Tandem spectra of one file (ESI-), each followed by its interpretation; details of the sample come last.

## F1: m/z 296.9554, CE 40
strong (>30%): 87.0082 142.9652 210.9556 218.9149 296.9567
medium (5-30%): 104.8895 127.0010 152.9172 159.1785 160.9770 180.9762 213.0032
Likely inorganic or metal-containing ion. The spectrum may be mixed. Eluted at 2.3 min.

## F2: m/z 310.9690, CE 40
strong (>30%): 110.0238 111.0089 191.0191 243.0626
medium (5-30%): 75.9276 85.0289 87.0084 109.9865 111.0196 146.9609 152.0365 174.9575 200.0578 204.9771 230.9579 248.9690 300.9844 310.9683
No confident match or formula. The spectrum may be mixed. Eluted at 2.3 min.

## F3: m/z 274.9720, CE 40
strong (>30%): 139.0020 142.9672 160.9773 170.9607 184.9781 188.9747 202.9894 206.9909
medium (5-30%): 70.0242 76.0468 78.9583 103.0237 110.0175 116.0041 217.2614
Likely inorganic or metal-containing ion. Eluted at 2.3 min.

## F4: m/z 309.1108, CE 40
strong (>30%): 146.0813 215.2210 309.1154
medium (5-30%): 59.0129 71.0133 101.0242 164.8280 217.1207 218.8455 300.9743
Unassigned. Eluted at 2.3 min.

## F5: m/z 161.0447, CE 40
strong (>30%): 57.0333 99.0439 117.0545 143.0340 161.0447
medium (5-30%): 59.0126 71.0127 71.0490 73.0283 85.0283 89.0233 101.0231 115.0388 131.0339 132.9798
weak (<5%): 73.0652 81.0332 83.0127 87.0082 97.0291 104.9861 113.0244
Precursor loses H2O to 143.0340, CH2O to 131.0339, CO2 to 117.0545, C2H4O2 to 101.0231. Eluted at 2.4 min.

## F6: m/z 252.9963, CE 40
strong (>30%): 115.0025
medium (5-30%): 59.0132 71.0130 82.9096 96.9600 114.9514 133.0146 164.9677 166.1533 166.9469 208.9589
Ion formula probably C10H5O8-. The spectrum may be mixed. Eluted at 2.4 min.

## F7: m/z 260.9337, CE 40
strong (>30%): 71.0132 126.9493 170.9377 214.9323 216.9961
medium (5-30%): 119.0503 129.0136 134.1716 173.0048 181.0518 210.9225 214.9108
Likely inorganic or metal-containing ion. This scan alone may not settle the call. The spectrum may be mixed. Eluted at 2.4 min.

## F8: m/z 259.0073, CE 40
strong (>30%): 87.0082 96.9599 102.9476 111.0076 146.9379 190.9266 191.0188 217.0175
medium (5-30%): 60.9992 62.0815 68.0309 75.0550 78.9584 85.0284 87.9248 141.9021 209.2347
Composition C7H8NaO9-; not identified further. Another ion of the same compound would help confirm this. Much of the strong signal is not assigned to this ion. The spectrum may be mixed. Eluted at 2.4 min.

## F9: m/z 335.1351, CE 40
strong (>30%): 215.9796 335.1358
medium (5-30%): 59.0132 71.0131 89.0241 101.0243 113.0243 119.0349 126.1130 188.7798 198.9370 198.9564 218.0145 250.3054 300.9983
Unknown. Eluted at 2.4 min.

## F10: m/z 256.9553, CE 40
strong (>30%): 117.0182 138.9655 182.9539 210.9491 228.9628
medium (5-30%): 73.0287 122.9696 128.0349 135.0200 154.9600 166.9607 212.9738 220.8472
Likely inorganic or metal-containing ion. The spectrum may be mixed. Eluted at 2.4 min.

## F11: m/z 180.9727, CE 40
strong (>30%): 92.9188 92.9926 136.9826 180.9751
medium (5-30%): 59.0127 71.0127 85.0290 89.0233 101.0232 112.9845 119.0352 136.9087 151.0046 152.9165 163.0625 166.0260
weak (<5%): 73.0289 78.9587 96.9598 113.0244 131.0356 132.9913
Likely inorganic or metal-containing ion. The spectrum may be mixed. Eluted at 2.4 min.

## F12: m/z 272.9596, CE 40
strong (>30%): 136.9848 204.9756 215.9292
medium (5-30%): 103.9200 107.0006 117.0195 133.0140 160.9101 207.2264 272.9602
Likely inorganic or metal-containing ion. The spectrum may be mixed. Eluted at 2.4 min.

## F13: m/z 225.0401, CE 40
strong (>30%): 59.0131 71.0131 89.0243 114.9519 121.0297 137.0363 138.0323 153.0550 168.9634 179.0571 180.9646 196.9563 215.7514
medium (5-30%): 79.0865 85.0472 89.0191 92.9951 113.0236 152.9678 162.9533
Ion formula probably C10H9O6-. This scan alone may not settle the call. Much of the strong signal is not assigned to this ion. The spectrum may be mixed. Eluted at 2.4 min.

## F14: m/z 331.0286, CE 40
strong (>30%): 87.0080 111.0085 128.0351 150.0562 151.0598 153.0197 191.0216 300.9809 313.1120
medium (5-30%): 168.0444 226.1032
No confident match or formula. The spectrum may be mixed. Eluted at 2.4 min.

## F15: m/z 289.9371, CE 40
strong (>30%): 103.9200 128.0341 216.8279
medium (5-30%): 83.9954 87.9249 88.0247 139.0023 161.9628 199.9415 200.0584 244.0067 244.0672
Likely inorganic or metal-containing ion. The spectrum may be mixed. Eluted at 2.4 min.

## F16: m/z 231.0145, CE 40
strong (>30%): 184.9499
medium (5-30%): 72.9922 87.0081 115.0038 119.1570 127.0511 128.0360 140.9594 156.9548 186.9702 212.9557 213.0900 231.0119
Likely inorganic or metal-containing ion. The spectrum may be mixed. Eluted at 2.4 min.

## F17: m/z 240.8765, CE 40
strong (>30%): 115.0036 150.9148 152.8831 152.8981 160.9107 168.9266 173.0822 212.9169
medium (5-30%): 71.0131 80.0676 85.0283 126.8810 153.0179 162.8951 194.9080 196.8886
Likely inorganic or metal-containing ion. The spectrum may be mixed. Eluted at 2.4 min.

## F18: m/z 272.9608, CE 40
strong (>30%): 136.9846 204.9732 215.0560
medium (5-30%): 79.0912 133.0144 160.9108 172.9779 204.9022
Likely inorganic or metal-containing ion. The spectrum may be mixed. Eluted at 2.4 min.

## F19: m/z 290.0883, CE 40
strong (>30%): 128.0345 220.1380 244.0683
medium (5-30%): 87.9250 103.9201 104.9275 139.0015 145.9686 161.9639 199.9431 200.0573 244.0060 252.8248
Ion formula probably C11H16NO8-. Much of the strong signal is not assigned to this ion. The spectrum may be mixed. Eluted at 2.4 min.

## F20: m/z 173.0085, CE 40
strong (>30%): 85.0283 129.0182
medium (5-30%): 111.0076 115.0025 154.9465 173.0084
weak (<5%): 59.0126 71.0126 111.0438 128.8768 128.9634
[M-H]- of C6H6O6, probably Aconitic acid, O=C(O)C=C(CC(=O)O)C(=O)O. Eluted at 2.4 min.
Peak formulas, by exact mass: 85.0283: C4H5O2- loss of C2O4; 111.0076: C5H3O3- loss of CH2O3; 115.0025: C4H3O4- (*C(=CC(=O)O)C(=O)O); 129.0182: C5H5O4- loss of CO2; 173.0084: C6H5O6- (precursor)
Structure candidates for C6H6O6 [M-H]-, most likely first: Aconitic acid, O=C(O)C=C(CC(=O)O)C(=O)O 0.86; other 0.14

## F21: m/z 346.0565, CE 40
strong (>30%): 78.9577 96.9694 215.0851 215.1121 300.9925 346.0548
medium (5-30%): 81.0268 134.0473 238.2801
[M-H]- of C10H14N5O7P; best candidate, uncertain: adenosine 5'-monophosphate, Nc1ncnc2c1ncn2C1OC(COP(=O)(O)O)C(O)C1O. Eluted at 2.4 min.

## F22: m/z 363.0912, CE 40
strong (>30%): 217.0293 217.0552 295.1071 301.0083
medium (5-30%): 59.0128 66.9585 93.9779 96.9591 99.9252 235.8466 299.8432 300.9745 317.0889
Ion formula probably C12H20NaO11-. Another ion of the same compound would help confirm this. Much of the strong signal is not assigned to this ion. Eluted at 2.4 min.

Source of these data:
Organism or sample type: Triticum aestivum
Acquired on: Thermo Q Exactive HF-X Orbitrap
Sample: strain: Zhoumai 22; material: grain; method: negative polarity, C18; extract: 80% methanol; chromatography: Reversed phase; Thermo Hypersil GOLD C18 (100 x 2.1mm, 1.9um); sample source: wheat grains
Project: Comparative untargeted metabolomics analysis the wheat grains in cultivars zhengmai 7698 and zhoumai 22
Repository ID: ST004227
